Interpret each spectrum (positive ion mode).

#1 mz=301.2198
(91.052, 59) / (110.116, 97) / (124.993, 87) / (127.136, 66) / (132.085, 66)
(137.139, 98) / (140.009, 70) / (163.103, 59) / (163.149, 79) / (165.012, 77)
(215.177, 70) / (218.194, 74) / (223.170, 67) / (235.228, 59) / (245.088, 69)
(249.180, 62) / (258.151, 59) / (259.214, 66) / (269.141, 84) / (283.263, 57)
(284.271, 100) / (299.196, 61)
Mass differences fit C6H6 to 223.170. Best ion formula, uncertain: C20H29O2+. This scan alone may not settle the call. Eluted at 7.5 min.

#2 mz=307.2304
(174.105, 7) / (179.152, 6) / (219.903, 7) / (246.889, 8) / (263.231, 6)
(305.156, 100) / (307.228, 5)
Best ion formula, uncertain: C19H31O3+. This scan alone may not settle the call. Much of the strong signal is not assigned to this ion. Eluted at 10.0 min.

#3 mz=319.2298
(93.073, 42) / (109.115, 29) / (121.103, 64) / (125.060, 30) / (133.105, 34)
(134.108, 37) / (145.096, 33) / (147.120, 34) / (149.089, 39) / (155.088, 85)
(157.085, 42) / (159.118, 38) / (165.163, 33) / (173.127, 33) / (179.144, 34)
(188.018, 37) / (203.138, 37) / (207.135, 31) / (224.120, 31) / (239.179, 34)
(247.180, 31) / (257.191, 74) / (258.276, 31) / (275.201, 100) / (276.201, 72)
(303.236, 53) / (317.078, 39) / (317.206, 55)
Best ion formula, uncertain: C20H31O3+. Eluted at 7.4 min.

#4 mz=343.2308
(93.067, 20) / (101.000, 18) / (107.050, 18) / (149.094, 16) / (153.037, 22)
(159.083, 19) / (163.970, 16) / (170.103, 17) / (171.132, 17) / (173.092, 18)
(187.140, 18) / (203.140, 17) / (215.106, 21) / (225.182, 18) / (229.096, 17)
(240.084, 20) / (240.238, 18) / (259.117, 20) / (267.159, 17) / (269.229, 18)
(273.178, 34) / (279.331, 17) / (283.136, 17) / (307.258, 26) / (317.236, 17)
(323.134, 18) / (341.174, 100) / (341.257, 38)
Mass differences fit C2H2O3 to 269.229. Best ion formula, uncertain: C22H31O3+. This scan alone may not settle the call. Eluted at 7.4 min.

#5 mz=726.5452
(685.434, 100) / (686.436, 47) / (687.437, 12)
Best ion formula, uncertain: C41H77NO7P+. Much of the strong signal is not assigned to this ion. Eluted at 11.9 min.

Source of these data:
Organism: Cyanobacteria
Instrument: maXis
Preparation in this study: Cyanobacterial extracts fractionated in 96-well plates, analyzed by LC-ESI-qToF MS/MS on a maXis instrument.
Method: LC-ESI-qToF MS/MS, maXis
Title: Cyanobacteria
